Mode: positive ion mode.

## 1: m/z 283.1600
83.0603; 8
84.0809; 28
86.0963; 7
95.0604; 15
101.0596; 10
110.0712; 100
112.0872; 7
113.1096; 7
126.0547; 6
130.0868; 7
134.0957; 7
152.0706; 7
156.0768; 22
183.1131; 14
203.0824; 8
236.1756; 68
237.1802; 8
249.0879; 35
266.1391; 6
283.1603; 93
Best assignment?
Small ions: 110.0712 C5H8N3+, 95.0604 C5H7N2+, 86.0963 C5H12N+, 84.0809 C5H10N+, 83.0603 C4H7N2+. Possible markers: 110.0712 (histidine immonium), 84.0809 (lysine or pipecolate immonium). Formula: undetermined. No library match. Eluted at 0.7 min.

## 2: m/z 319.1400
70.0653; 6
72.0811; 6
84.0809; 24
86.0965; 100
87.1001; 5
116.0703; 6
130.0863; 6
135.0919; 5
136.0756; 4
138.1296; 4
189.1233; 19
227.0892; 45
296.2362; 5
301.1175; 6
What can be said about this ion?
Best ion formula, uncertain: C15H19N4O4+. This spectrum alone may not be enough to confirm it. Eluted at 0.6 min.
Assigned peaks: m/z 70.0653 C4H8N+ | m/z 72.0811 C4H10N+ | m/z 84.0809 C5H10N+ | m/z 86.0965 C5H12N+ | m/z 116.0703 C5H10NO2+ | m/z 130.0863 C6H12NO2+ | m/z 135.0919 C8H11N2+ | m/z 136.0756 C8H10NO+ | m/z 227.0892 C9H13N3O4+•
Candidates for C15H18N4O4 [M+H]+, with the chance of each: NCC(=O)NC(Cc1c[nH]c2ccccc12)C(=O)NCC(=O)O (0.35) | not listed (0.65)

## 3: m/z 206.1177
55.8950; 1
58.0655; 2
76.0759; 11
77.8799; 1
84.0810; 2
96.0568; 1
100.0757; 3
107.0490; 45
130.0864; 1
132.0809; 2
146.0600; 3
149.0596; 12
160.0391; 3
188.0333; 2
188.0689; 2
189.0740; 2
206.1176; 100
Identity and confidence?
Likely formula C12H15NO2 ([M+H]+, ion C12H16NO2+). Eluted at 0.6 min.
Assigned peaks: m/z 58.0655 C3H8N+ | m/z 76.0759 C3H10NO+ | m/z 84.0810 C5H10N+ | m/z 100.0757 C5H10NO+ | m/z 107.0490 C7H7O+ (C5H9NO lost) | m/z 146.0600 C9H8NO+ (C3H8O lost) | m/z 149.0596 C9H9O2+ (C3H7N lost) | m/z 206.1176 C12H16NO2+ precursor
Candidates, with the chance of each: N-cyclopropyl-3-(4-hydroxyphenyl)propanamide, O=C(CCc1ccc(O)cc1)NC1CC1 as [M+H]+ (0.43) | O=C(CCc1ccc(O)cc1)NCCCO as [M+H-H2O]+ (in silico) (0.03) | not listed (0.54)

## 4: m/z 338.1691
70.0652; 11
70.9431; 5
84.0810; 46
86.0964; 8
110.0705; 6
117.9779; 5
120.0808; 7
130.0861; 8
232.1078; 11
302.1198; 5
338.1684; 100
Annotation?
Small ions: 130.0861 C6H12NO2+, 120.0808 C8H10N+, 86.0964 C5H12N+, 84.0810 C5H10N+, 70.0652 C4H8N+. Possible markers: 120.0808 (phenylalanine immonium), 86.0964 (leucine or isoleucine immonium), 84.0810 (lysine or pipecolate immonium). Formula: undetermined. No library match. Eluted at 0.7 min.

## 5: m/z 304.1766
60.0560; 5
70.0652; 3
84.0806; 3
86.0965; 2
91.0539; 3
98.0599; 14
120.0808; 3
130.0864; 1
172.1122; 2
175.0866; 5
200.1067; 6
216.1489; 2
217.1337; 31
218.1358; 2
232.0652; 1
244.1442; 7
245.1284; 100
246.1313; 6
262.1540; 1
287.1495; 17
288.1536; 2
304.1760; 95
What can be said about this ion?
Likely N=C(N)NCCCC1NC(=O)C(Cc2ccccc2)NC1=O or a close isomer (C15H21N5O2, [M+H]+). Eluted at 0.8 min.
Assigned peaks: m/z 98.0599 C5H8NO+ | m/z 175.0866 C10H11N2O+ | m/z 200.1067 C13H14NO+ | m/z 217.1337 C13H17N2O+ (C2H5N3O lost) | m/z 244.1442 C14H18N3O+ (CH4N2O lost) | m/z 245.1284 C14H17N2O2+ (CH5N3 lost) | m/z 287.1495 C15H19N4O2+ (NH3 lost) | m/z 304.1760 C15H22N5O2+ precursor
Candidates for C15H21N5O2 [M+H]+, with the chance of each: N=C(N)NCCCC1NC(=O)C(Cc2ccccc2)NC1=O (0.76) | not listed (0.24)

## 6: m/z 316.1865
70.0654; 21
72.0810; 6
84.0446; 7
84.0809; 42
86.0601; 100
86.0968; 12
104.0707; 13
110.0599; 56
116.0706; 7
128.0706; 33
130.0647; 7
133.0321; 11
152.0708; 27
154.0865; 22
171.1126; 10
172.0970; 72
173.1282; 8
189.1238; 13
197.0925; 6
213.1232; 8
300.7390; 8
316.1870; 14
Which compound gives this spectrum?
Likely formula C14H25N3O5 ([M+H]+, ion C14H26N3O5+). A better scan would help confirm this. Eluted at 0.7 min.
Assigned peaks: m/z 70.0654 C4H8N+ | m/z 72.0810 C4H10N+ | m/z 84.0446 C4H6NO+ | m/z 84.0809 C5H10N+ | m/z 86.0601 C4H8NO+ | m/z 86.0968 C5H12N+ | m/z 104.0707 C4H10NO2+ | m/z 110.0599 C6H8NO+ | m/z 116.0706 C5H10NO2+ | m/z 128.0706 C6H10NO2+ | m/z 130.0647 C9H8N+ | m/z 152.0708 C8H10NO2+ | m/z 154.0865 C8H12NO2+ | m/z 171.1126 C8H15N2O2+ | m/z 172.0970 C8H14NO3+ | m/z 173.1282 C8H17N2O2+ | m/z 189.1238 C8H17N2O3+ | m/z 197.0925 C9H13N2O3+ | m/z 213.1232 C10H17N2O3+ | m/z 316.1870 C14H26N3O5+ precursor

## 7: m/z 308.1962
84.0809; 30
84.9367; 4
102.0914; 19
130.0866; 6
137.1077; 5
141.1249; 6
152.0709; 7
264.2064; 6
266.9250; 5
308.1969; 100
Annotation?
Best ion formula, uncertain: C16H26N3O3+. Eluted at 0.7 min.
Assigned peaks: m/z 84.0809 C5H10N+ | m/z 102.0914 C5H12NO+ | m/z 130.0866 C6H12NO2+ | m/z 137.1077 C8H13N2+ | m/z 152.0709 C8H10NO2+ | m/z 264.2064 C15H26N3O+ (CO2 lost) | m/z 308.1969 C16H26N3O3+ precursor

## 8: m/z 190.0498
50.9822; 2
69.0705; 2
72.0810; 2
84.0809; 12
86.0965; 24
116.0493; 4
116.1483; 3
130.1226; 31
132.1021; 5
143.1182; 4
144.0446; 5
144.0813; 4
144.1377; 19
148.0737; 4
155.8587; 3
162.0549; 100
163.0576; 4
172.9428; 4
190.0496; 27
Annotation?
Tentatively Kynurenic acid, O=C(O)c1cc(=O)c2ccccc2[nH]1 (C10H7NO3, [M+H]+). Likely class: Quinolines and derivatives. Eluted at 0.7 min.
Assigned peaks: m/z 144.0446 C9H6NO+ (CH2O2 lost) | m/z 162.0549 C9H8NO2+ (CO lost) | m/z 190.0496 C10H8NO3+ precursor
Candidates for C10H7NO3 [M+H]+, with the chance of each: Kynurenic acid, O=C(O)c1cc(=O)c2ccccc2[nH]1 (0.65) | 8-hydroxy-2-quinolinecarboxylic acid, O=C(O)c1ccc2cccc(O)c2n1 (0.05) | 3-Hydroxyquinoline-2-carboxylic acid, O=C(O)c1nc2ccccc2cc1O (0.03) | not listed (0.27)

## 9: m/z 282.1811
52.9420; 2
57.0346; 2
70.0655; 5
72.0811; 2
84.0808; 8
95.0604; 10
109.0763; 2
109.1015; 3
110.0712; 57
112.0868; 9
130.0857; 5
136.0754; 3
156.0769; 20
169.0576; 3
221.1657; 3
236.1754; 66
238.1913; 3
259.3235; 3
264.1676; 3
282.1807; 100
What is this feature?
Likely 3-(1H-imidazol-5-yl)-2-(octanoylamino)propanoic acid, CCCCCCCC(=O)NC(Cc1cnc[nH]1)C(=O)O or a close isomer (C14H23N3O3, [M+H]+). Likely class: Carboxylic acids and derivatives. Eluted at 0.7 min.
Assigned peaks: m/z 70.0655 C4H8N+ | m/z 84.0808 C5H10N+ | m/z 95.0604 C5H7N2+ | m/z 109.1015 C8H13+ | m/z 110.0712 C5H8N3+ | m/z 112.0868 C5H10N3+ | m/z 130.0857 C6H12NO2+ | m/z 136.0754 C8H10NO+ | m/z 156.0769 C6H10N3O2+ | m/z 221.1657 C13H21N2O+ (CH3NO2 lost) | m/z 236.1754 C13H22N3O+ (CH2O2 lost) | m/z 238.1913 C13H24N3O+ (CO2 lost) | m/z 282.1807 C14H24N3O3+ precursor
Candidates for C14H23N3O3 [M+H]+, with the chance of each: 3-(1H-imidazol-5-yl)-2-(octanoylamino)propanoic acid, CCCCCCCC(=O)NC(Cc1cnc[nH]1)C(=O)O (0.21) | not listed (0.79)

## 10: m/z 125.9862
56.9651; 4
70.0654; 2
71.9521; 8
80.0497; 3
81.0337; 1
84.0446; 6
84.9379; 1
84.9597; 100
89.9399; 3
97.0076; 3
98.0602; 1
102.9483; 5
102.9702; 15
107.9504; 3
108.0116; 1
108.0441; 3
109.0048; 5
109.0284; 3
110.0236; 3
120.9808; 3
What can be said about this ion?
Reads as calcium adduct ion (CaC3H4NO2+). Eluted at 0.7 min.

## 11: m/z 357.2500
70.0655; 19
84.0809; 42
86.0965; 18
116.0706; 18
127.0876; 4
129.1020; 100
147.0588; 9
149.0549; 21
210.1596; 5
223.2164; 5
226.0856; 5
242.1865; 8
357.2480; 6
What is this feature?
[M+H]+ of C17H32N4O4; a weak lead is Lys-Leu-Pro, CC(C)CC(NC(=O)C(N)CCCCN)C(=O)N1CCCC1C(=O)O or something close to it. Eluted at 0.7 min.
Assigned peaks: m/z 70.0655 C4H8N+ | m/z 84.0809 C5H10N+ | m/z 86.0965 C5H12N+ | m/z 116.0706 C5H10NO2+ | m/z 129.1020 C6H13N2O+ | m/z 149.0549 C4H9N2O4+ | m/z 210.1596 C11H20N3O+ | m/z 223.2164 C14H27N2+ | m/z 242.1865 C12H24N3O2+ | m/z 357.2480 C17H33N4O4+ precursor
Candidates for C17H32N4O4 [M+H]+, with the chance of each: Lys-Leu-Pro, CC(C)CC(NC(=O)C(N)CCCCN)C(=O)N1CCCC1C(=O)O (0.21) | Lys-Ile-Pro, CCC(C)C(NC(=O)C(N)CCCCN)C(=O)N1CCCC1C(=O)O (0.15) | not listed (0.64)

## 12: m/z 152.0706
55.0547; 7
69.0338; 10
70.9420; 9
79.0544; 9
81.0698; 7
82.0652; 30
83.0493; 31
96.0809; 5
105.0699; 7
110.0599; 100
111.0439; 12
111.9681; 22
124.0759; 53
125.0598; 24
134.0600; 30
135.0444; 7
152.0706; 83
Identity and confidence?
The ion is C8H10NO2+. A better scan would help confirm this. Eluted at 0.8 min.
Assigned peaks: m/z 55.0547 C4H7+ (C4H3NO2 lost) | m/z 69.0338 C4H5O+ (C4H5NO lost) | m/z 79.0544 C6H7+ (C2H3NO2 lost) | m/z 81.0698 C6H9+ (C2HNO2 lost) | m/z 82.0652 C5H8N+ (C3H2O2 lost) | m/z 83.0493 C5H7O+ (C3H3NO lost) | m/z 96.0809 C6H10N+ (C2O2 lost) | m/z 110.0599 C6H8NO+ (C2H2O lost) | m/z 111.0439 C6H7O2+ (C2H3N lost) | m/z 124.0759 C7H10NO+ (CO lost) | m/z 125.0598 C7H9O2+ (HCN lost) | m/z 134.0600 C8H8NO+ (H2O lost) | m/z 135.0444 C8H7O2+ (NH3 lost) | m/z 152.0706 C8H10NO2+ precursor

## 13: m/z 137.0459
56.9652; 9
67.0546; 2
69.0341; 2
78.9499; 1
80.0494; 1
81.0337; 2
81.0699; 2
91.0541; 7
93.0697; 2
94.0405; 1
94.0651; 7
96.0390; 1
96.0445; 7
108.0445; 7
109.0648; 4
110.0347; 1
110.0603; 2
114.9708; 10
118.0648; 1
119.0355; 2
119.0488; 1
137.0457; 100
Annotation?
Likely formula C5H4N4O ([M+H]+, ion C5H5N4O+). Eluted at 0.8 min.

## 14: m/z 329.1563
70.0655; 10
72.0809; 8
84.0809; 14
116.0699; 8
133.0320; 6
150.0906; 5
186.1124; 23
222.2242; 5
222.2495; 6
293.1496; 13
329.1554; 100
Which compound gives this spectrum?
Small ions: 116.0699 C5H10NO2+, 84.0809 C5H10N+, 72.0809 C4H10N+, 70.0655 C4H8N+. Possible markers: 84.0809 (lysine or pipecolate immonium), 70.0655 (proline immonium). Formula: undetermined. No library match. Eluted at 0.7 min.

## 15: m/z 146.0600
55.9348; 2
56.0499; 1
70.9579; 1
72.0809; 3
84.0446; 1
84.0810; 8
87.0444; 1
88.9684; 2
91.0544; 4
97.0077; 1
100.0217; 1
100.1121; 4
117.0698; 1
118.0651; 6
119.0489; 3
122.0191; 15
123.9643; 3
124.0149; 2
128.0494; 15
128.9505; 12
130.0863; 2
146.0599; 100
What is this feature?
The ion is C9H8NO+. Eluted at 0.7 min.

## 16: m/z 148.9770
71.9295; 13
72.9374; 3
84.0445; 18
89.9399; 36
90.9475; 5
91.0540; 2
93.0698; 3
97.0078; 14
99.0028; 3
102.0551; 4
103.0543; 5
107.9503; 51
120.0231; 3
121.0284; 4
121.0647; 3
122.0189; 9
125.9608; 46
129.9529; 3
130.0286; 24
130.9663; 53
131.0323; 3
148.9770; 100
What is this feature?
Reads as inorganic or metal-containing ion. Eluted at 0.7 min.

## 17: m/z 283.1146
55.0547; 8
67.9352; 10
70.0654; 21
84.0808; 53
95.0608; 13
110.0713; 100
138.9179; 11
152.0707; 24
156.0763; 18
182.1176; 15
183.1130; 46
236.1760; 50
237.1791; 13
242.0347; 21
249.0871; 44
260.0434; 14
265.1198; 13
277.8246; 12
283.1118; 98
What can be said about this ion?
Small ions: 156.0763 C6H10N3O2+, 110.0713 C5H8N3+, 84.0808 C5H10N+, 70.0654 C4H8N+, 55.0547 C4H7+. Possible markers: 110.0713 (histidine immonium), 84.0808 (lysine or pipecolate immonium), 70.0654 (proline immonium). Formula: undetermined. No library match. Eluted at 0.7 min.

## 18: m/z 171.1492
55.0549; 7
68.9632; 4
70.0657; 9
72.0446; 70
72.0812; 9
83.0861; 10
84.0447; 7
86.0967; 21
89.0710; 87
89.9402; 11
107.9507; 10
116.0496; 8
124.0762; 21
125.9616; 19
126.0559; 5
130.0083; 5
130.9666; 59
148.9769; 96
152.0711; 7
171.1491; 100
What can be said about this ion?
Best ion formula, uncertain: C9H19N2O+. Eluted at 0.7 min.

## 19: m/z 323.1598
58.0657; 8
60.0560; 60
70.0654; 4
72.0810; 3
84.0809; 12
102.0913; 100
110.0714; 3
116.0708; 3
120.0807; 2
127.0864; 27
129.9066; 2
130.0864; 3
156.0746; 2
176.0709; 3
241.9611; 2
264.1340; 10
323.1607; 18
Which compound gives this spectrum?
Small ions: 127.0864 C6H11N2O+, 102.0913 C5H12NO+, 84.0809 C5H10N+, 58.0657 C3H8N+. Formula: undetermined. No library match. Eluted at 0.7 min.

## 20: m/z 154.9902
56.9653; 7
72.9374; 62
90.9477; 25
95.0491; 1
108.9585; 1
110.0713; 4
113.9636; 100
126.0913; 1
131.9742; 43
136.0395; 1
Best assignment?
Reads as inorganic or metal-containing ion. Eluted at 0.8 min.

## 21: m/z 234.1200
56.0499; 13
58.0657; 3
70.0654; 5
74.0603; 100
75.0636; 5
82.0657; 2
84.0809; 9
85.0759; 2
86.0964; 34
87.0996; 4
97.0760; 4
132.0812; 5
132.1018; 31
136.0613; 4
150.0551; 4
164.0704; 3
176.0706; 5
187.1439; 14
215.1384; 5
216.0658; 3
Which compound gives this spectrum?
Small ions: 132.1018 C6H14NO2+, 86.0964 C5H12N+, 84.0809 C5H10N+, 74.0603 C3H8NO+, 56.0499 C3H6N+. Possible markers: 86.0964 (leucine or isoleucine immonium). Formula: undetermined. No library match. Eluted at 0.7 min.

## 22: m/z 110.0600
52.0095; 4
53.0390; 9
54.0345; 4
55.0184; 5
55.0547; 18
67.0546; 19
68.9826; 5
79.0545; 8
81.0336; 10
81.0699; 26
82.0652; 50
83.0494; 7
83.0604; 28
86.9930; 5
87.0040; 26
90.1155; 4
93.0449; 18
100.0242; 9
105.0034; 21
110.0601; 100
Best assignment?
The ion is C6H8NO+. Eluted at 0.8 min.

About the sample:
Organism: Mus musculus
Instrument: Q Exactive
Material: stool
Extract: methanol-water (1:1)
Strain: C57BL/6N
Treatment: BBS (control)
Method: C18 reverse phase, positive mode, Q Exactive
Sleep: ad libitum
Latitude and longitude as deposited: 42.06 N, 87.67 W
Time: necropsy
Study: ONR Primary - Stool
Accession: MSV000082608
